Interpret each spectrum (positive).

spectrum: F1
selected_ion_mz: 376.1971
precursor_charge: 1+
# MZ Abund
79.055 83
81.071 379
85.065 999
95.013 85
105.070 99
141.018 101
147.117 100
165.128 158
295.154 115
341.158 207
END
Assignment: Best ion formula, uncertain: C17H30NO8+. Estimated probability 0.60. Elutes at 206 s.
Peak formulas, by exact mass: 165.128 = C11H17O+; 147.117 = C11H15+; 141.018 = C6H5O4+; 105.070 = C8H9+; 95.013 = C5H3O2+; 85.065 = C5H9O+; 81.071 = C6H9+; 79.055 = C6H7+

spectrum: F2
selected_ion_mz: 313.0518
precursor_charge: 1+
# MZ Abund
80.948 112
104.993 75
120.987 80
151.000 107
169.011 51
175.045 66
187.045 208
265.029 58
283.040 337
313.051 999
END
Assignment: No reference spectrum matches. No confident formula. Losses from the precursor: C6H10O5 to 151.000. Elutes at 51 s.

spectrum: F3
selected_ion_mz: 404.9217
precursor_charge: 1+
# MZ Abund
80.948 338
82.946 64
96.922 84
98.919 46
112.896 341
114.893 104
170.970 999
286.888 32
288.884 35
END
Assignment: Reads as inorganic or metal-containing ion. Estimated probability 0.80. Elutes at 36 s.

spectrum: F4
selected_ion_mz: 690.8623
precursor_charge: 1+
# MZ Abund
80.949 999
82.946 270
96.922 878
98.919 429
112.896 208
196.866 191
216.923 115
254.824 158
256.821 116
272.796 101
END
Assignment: Reads as inorganic or metal-containing ion. Estimated probability 0.65. Elutes at 35 s.

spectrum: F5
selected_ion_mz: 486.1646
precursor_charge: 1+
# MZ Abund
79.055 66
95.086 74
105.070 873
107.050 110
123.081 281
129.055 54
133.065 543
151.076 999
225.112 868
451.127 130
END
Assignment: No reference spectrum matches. Tentative formulas, best first: C18H32NO12S+ (score 0.26, explains 95%). Small ions: 129.055 C6H9O3+, 123.081 C8H11O+, 107.050 C7H7O+, 105.070 C8H9+, 95.086 C7H11+, 79.055 C6H7+. Elutes at 193 s.

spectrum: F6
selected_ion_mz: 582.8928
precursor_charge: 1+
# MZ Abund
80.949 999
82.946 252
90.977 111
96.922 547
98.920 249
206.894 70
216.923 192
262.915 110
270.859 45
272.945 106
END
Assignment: Reads as inorganic or metal-containing ion. Estimated probability 0.65. Elutes at 35 s.

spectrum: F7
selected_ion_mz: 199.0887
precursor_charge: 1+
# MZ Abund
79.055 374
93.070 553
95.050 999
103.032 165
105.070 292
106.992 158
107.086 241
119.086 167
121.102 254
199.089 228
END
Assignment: Best ion formula, uncertain: C11H16ClO+. Estimated probability 0.53. Elutes at 206 s.
Peak formulas, by exact mass: 199.089 = precursor; 121.102 = C9H13+; 119.086 = C9H11+; 107.086 = C8H11+; 105.070 = C8H9+; 103.032 = C5H8Cl+; 95.050 = C6H7O+; 93.070 = C7H9+; 79.055 = C6H7+

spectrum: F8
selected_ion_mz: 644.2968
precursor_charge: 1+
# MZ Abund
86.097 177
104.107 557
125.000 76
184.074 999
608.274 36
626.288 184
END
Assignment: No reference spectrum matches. No confident formula. Losses from the precursor: H2O to 626.288. Small ions: 104.107 C5H14NO+, 86.097 C5H12N+. Possible markers: 104.107 (choline). Elutes at 210 s.

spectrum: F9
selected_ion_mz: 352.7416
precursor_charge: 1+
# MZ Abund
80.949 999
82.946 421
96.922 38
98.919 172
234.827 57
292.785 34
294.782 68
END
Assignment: Reads as inorganic or metal-containing ion. Estimated probability 0.80. Elutes at 43 s.

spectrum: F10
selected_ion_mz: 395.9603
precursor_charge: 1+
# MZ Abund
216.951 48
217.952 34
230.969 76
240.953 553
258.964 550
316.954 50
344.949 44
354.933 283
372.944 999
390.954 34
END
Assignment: Reads as inorganic or metal-containing ion. Estimated probability 0.80. Elutes at 33 s.

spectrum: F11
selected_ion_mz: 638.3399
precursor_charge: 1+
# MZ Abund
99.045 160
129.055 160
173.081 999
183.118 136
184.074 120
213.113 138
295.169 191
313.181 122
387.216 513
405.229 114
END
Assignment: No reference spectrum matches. No confident formula. Small ions: 129.055 C6H9O3+, 99.045 C5H7O2+. Elutes at 188 s.

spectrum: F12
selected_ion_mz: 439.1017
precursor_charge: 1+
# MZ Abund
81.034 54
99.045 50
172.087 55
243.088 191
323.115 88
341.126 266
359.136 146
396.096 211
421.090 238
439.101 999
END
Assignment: Likely formula C17H19N4O8P ([M+H]+, ion C17H20N4O8P+). Estimated probability 0.87. Elutes at 189 s.
Candidates for C17H19N4O8P [M+H]+, with the chance of each: Cc1cc2nc3c(O)nc(=O)nc-3n(CC(O)C(O)C3COP(=O)(O)O3)c2cc1C (0.14); not listed (0.86)
Peak formulas, by exact mass: 439.101 = precursor; 396.096 = C16H19N3O7P+; 359.136 = C17H19N4O5+; 341.126 = C17H17N4O4+; 172.087 = C10H10N3+; 99.045 = C5H7O2+; 81.034 = C5H5O+

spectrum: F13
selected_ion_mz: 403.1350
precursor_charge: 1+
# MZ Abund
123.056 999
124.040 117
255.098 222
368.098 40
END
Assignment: Best ion formula, uncertain: C16H23N2O10+. Estimated probability 0.74. Elutes at 52 s.
Peak formulas, by exact mass: 124.040 = C6H6NO2+; 123.056 = C6H7N2O+

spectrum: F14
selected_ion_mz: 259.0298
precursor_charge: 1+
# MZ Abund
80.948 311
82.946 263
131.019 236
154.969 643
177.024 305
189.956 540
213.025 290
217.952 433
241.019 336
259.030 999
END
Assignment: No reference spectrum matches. No confident formula. Losses from the precursor: CH2O2 to 213.025. Elutes at 53 s.

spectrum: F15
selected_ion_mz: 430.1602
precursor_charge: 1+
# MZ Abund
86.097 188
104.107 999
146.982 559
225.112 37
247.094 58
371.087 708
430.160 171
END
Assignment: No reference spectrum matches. No confident formula. Small ions: 104.107 C5H14NO+, 86.097 C5H12N+. Possible markers: 104.107 (choline), 86.097 (leucine or isoleucine immonium). Elutes at 177 s.

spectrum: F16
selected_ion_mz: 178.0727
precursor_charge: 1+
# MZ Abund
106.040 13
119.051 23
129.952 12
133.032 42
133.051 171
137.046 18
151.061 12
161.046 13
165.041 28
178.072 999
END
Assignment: Likely formula C7H7N5O ([M+H]+, ion C7H8N5O+). Estimated probability 0.89. Elutes at 58 s.
Candidates for C7H7N5O [M+H]+, with the chance of each: 2-Amino-4-hydroxypteridine, Cc1cnc2[nH]c(=N)nc(O)c2n1 (0.10); 2-(methylamino)-1H-pteridin-4-one, CNc1nc(=O)c2nccnc2[nH]1 (0.05); not listed (0.85)
Peak formulas, by exact mass: 178.072 = precursor; 161.046 = C7H5N4O+; 151.061 = C6H7N4O+; 137.046 = C5H5N4O+; 133.051 = C6H5N4+; 106.040 = C5H4N3+

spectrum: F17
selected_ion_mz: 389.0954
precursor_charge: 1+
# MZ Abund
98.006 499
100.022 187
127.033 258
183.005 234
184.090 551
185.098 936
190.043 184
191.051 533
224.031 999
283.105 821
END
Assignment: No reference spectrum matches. Tentative formulas, best first: C14H21N4O5S2+ (score 0.19, explains 95%). Elutes at 48 s.

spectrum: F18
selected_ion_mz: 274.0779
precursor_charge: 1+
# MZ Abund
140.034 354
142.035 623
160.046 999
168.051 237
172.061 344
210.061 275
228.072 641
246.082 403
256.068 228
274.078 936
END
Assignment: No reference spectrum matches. No confident formula. Losses from the precursor: H2O to 256.068, C5H8O4 to 142.035. Small ions: 140.034 C6H6NO3+. Elutes at 48 s.

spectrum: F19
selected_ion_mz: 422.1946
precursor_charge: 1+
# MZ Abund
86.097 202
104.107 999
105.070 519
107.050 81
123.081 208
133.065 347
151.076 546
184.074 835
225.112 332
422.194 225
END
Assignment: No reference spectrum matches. Tentative formulas, best first: C18H33NO8P+ (score 0.61, explains 100%). If right, neutral C18H32NO8P, [M+H]+. If C18H33NO8P+: assigned ions: 225.112 C12H17O4+, 184.074 C5H15NO4P+, 151.076 C9H11O2+, 133.065 C9H9O+, 123.081 C8H11O+, 107.050 C7H7O+, 105.070 C8H9+, 104.107 C5H14NO+, 86.097 C5H12N+. Elutes at 186 s.

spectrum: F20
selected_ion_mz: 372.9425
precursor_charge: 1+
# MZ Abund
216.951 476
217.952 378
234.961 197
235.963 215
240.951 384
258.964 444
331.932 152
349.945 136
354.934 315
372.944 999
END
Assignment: Reads as inorganic or metal-containing ion. Estimated probability 0.80. Elutes at 34 s.

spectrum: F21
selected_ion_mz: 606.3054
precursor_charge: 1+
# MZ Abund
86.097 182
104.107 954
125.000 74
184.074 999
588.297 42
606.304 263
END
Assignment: Best ion formula, uncertain: C28H49NO11P+. Estimated probability 0.54. Elutes at 198 s.
Peak formulas, by exact mass: 606.304 = precursor; 588.297 = C28H47NO10P+; 184.074 = C5H15NO4P+; 125.000 = C2H6O4P+; 104.107 = C5H14NO+; 86.097 = C5H12N+

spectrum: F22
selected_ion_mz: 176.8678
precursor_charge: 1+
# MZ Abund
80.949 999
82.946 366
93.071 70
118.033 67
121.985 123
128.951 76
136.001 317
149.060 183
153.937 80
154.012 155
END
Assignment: Reads as inorganic or metal-containing ion. Estimated probability 0.80. Elutes at 43 s.

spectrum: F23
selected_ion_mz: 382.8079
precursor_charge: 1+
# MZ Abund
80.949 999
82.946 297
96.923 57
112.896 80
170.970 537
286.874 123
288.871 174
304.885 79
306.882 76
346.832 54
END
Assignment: Reads as inorganic or metal-containing ion. Estimated probability 0.65. Elutes at 44 s.

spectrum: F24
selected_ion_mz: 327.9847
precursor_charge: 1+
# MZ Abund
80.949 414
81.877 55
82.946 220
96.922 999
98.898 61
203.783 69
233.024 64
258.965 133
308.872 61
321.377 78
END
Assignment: Reads as inorganic or metal-containing ion. Estimated probability 0.65. Elutes at 35 s.

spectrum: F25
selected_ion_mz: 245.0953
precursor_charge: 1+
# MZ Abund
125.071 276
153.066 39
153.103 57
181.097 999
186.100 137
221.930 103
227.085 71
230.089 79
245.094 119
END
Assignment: [M+H]+ of C10H16N2O3S; a weak lead is Cyclo(L-Pro-OMet), C[S+]([O-])CCC1NC(=O)C2CCCN2C1=O or something close to it. Likely class: Carboxylic acids and derivatives. Estimated probability 0.59. Elutes at 61 s.
Candidates for C10H16N2O3S [M+H]+, with the chance of each: Cyclo(L-Pro-OMet), C[S+]([O-])CCC1NC(=O)C2CCCN2C1=O (0.59); not listed (0.41)
Peak formulas, by exact mass: 245.094 = precursor; 227.085 = C10H15N2O2S+; 181.097 = C9H13N2O2+; 153.103 = C8H13N2O+; 125.071 = C6H9N2O+

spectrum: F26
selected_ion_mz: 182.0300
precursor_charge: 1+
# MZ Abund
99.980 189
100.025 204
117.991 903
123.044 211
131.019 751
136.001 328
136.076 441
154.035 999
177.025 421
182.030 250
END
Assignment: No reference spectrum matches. No confident formula. Losses from the precursor: CO to 154.035. Elutes at 53 s.

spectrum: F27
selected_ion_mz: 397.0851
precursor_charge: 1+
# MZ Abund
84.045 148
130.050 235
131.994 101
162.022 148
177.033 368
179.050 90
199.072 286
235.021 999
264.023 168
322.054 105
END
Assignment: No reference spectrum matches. No confident formula. Losses from the precursor: C2H5NO2 to 322.054. Small ions: 130.050 C5H8NO3+, 84.045 C4H6NO+. Elutes at 75 s.

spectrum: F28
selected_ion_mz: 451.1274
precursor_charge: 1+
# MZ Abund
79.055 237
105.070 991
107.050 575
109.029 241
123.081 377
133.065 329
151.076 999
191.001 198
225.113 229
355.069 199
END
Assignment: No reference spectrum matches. Tentative formulas, best first: C18H27O11S+ (score 0.51, explains 91%). If right, neutral C18H26O11S, [M+H]+. If C18H27O11S+: fragment formulas: 225.113 C12H17O4+, 191.001 C6H7O5S+, 151.076 C9H11O2+, 133.065 C9H9O+, 123.081 C8H11O+, 109.029 C6H5O2+, 107.050 C7H7O+, 105.070 C8H9+, 79.055 C6H7+. Elutes at 192 s.

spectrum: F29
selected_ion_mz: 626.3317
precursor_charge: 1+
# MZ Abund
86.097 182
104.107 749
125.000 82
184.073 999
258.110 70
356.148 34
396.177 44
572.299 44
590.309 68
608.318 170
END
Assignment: Likely formula C28H52NO12P ([M+H]+, ion C28H53NO12P+). This scan alone may not settle the call. Estimated probability 0.86. Elutes at 181 s.
Peak formulas, by exact mass: 572.299 = C28H47NO9P+; 258.110 = C8H21NO6P+; 184.073 = C5H15NO4P+; 125.000 = C2H6O4P+; 104.107 = C5H14NO+; 86.097 = C5H12N+

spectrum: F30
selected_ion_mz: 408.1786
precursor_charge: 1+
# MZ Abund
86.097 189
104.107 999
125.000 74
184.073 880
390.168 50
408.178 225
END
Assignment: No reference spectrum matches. No confident formula. Small ions: 104.107 C5H14NO+, 86.097 C5H12N+. Possible markers: 104.107 (choline). Elutes at 178 s.

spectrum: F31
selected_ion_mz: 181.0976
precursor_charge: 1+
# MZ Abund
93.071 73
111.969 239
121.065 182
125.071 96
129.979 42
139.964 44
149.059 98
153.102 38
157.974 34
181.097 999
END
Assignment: Best ion formula, uncertain: C9H13N2O2+. Another ion of the same compound would help confirm this. Elutes at 67 s.

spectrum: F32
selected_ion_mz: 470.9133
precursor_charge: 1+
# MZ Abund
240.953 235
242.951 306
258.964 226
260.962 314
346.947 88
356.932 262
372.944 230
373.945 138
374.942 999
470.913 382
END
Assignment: Reads as inorganic or metal-containing ion. Estimated probability 0.80. Elutes at 33 s.

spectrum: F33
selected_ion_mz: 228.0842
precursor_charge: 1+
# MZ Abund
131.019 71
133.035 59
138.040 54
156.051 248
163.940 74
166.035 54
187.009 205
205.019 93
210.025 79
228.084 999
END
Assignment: The ion is C8H15NNaO5+. This scan alone may not settle the call. Elutes at 51 s.

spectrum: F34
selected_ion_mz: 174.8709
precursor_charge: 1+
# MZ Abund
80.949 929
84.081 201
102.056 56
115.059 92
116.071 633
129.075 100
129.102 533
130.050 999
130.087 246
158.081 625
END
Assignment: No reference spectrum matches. No confident formula. Elutes at 38 s.

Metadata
Source: Stachytarpheta cayennensis
MS platform: Q Exactive
Method: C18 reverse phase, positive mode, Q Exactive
Material: plant
Latitude and longitude as deposited: 21.64 N, 158.07 W
Extract: methanol-water (4:1)
Dataset: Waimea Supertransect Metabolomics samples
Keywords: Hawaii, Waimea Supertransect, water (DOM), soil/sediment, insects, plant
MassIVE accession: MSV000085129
